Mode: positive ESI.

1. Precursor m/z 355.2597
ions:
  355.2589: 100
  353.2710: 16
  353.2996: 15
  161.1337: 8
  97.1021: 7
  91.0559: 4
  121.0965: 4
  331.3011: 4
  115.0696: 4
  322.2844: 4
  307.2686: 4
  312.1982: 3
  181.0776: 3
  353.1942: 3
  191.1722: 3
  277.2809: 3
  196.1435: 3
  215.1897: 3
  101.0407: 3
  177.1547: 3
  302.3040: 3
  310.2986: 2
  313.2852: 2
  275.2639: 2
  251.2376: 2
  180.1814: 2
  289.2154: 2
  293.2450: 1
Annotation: Low-mass fragments fit 121.0965 C4H13N2O2+, 97.1021 C7H13+. Retention time: 7.8 min.

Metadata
Species: Homo sapiens
MS platform: maXis
Preparation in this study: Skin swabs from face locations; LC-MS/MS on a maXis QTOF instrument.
Material: facial skin swab
Treatment: Colgate facial cleanser
Time: day 14, 88 hours after use
Dataset: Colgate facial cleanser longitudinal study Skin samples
Tags: Facial cleanser, skin, temporal
MassIVE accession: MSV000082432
